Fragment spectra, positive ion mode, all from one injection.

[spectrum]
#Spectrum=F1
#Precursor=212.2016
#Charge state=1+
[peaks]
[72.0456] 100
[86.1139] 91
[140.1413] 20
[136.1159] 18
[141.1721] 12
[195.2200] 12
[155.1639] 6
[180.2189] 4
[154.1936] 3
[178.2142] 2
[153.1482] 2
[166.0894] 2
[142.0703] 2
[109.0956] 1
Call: C13H26NO+; most likely C13H25NO as [M+H]+. No structure assigned. Much of the strong signal is not assigned to this ion. RT = 28.1 min

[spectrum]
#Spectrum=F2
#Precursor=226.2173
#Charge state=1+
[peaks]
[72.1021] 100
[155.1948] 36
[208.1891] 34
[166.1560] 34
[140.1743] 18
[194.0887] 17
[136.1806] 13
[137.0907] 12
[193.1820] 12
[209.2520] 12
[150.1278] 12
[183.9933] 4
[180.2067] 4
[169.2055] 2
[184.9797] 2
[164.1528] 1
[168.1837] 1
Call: The ion is C14H28NO+. A better scan would help confirm this. Much of the strong signal is not assigned to this ion. RT = 28.2 min

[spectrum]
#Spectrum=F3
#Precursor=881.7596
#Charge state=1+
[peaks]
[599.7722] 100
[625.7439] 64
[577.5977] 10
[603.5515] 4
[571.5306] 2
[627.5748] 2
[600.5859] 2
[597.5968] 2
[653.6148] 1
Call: The ion is C55H102NaO6+. A better scan would help confirm this. RT = 28.2 min

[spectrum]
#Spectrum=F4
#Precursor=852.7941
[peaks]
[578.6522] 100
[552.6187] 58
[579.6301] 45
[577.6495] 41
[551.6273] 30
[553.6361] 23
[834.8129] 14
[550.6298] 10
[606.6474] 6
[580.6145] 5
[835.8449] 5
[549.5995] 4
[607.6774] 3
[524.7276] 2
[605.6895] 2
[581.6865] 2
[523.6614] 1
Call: Tentative composition C53H104NO6+. The selected precursor is its M+2 isotope peak. RT = 28.2 min

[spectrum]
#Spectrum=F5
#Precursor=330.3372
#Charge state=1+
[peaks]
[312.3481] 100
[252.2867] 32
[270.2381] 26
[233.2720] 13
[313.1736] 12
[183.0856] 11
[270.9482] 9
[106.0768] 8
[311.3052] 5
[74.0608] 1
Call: Tentative composition C20H44NO2+. Much of the strong signal is not assigned to this ion. RT = 28.3 min

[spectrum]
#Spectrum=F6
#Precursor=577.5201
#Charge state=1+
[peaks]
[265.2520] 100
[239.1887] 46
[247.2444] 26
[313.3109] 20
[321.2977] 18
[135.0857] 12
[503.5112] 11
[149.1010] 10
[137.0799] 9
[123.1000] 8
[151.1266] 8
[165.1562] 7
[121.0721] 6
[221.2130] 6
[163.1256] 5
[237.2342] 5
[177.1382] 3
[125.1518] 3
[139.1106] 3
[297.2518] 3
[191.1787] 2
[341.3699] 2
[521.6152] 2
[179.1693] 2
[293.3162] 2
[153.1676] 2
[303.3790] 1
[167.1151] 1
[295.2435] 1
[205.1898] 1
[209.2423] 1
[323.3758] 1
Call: Tentative composition C37H69O4+. A better scan would help confirm this. RT = 28.3 min

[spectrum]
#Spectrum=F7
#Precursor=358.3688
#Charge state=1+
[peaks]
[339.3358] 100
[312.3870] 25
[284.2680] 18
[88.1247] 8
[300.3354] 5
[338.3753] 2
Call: Tentative composition C22H48NO2+. Much of the strong signal is not assigned to this ion. RT = 28.3 min

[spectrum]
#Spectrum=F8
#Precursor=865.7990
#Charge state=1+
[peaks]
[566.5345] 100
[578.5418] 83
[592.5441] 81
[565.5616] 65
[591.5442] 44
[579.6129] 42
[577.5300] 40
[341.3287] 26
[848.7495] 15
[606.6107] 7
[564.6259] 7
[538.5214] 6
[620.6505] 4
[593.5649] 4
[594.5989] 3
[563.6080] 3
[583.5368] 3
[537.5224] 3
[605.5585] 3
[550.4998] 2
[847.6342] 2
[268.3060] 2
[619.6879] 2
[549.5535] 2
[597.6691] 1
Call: Tentative composition C53H105N2O6+. A better scan would help confirm this. RT = 28.3 min

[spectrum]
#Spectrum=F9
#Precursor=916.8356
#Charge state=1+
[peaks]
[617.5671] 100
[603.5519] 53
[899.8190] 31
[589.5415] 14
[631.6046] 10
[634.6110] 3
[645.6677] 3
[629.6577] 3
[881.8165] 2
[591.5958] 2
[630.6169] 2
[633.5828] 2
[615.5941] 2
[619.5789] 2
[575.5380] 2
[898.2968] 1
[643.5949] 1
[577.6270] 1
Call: The ion is C58H110NO6+. A better scan would help confirm this. RT = 28.4 min

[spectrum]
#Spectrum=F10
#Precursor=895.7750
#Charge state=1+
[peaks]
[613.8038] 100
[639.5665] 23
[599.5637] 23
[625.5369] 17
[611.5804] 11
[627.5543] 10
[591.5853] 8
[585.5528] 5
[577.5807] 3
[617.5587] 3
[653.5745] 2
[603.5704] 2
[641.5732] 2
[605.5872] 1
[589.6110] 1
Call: The ion is C56H104NaO6+. A better scan would help confirm this. RT = 28.5 min

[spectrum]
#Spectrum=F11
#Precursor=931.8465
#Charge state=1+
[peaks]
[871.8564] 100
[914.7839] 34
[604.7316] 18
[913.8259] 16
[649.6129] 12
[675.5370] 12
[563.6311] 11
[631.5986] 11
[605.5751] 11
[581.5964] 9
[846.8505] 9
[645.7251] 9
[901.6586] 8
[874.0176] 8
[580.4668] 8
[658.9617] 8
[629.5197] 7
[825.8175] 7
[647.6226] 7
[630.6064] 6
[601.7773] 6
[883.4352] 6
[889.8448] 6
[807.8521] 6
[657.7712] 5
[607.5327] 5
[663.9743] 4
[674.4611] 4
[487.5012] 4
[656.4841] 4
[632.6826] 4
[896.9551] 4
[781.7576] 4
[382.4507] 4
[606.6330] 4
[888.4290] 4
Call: Tentative composition C58H111N2O6+. Another ion of the same compound would help confirm this. RT = 28.5 min

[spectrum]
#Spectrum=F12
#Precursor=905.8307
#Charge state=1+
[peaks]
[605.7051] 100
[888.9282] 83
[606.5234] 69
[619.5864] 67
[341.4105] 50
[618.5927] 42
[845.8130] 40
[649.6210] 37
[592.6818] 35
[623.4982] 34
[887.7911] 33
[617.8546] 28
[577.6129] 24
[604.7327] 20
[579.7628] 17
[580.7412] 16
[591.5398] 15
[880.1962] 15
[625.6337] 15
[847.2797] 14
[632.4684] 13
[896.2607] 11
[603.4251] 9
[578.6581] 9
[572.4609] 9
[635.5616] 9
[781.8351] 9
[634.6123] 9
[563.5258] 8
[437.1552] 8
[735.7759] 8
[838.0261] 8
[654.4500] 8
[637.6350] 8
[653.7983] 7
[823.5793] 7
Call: Tentative composition C56H109N2O6+. Another ion of the same compound would help confirm this. RT = 28.5 min

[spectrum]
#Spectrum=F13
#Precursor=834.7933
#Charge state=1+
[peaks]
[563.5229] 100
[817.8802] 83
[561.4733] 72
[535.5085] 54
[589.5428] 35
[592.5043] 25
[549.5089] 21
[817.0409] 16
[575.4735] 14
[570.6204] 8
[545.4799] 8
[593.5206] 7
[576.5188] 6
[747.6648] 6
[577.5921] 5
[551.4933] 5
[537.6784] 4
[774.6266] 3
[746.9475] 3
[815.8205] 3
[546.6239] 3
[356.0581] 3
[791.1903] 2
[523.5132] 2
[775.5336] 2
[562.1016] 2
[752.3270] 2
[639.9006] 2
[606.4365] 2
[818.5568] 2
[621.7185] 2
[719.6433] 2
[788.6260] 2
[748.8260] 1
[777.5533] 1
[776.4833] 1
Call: Tentative composition C53H104NO5+. RT = 28.5 min

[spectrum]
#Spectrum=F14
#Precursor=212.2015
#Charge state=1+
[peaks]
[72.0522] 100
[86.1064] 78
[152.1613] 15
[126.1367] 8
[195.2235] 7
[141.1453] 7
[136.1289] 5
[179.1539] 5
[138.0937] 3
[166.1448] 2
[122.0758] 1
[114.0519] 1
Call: Tentative composition C13H26NO+. A better scan would help confirm this. Much of the strong signal is not assigned to this ion. RT = 28.5 min

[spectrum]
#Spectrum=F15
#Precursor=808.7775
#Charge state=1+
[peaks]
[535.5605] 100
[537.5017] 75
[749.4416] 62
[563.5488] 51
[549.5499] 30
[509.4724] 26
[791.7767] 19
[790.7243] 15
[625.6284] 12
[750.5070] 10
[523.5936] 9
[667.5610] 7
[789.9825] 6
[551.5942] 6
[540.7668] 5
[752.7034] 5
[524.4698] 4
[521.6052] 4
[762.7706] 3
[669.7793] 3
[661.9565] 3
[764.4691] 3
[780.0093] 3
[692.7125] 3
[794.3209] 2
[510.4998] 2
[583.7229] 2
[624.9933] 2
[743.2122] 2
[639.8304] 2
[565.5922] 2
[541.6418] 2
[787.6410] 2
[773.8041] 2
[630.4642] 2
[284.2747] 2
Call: Tentative composition C51H102NO5+. Much of the strong signal is not assigned to this ion. RT = 28.5 min

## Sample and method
Organism or sample type: Homo sapiens
Acquired on: LTQ Orbitrap Velos
Preparation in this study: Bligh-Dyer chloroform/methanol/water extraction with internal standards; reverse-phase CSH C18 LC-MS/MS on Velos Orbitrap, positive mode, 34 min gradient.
Time: 48 h
Material: cells
Treatment: viral protein NSP10 plasmid
Strain: HEK293T
Project: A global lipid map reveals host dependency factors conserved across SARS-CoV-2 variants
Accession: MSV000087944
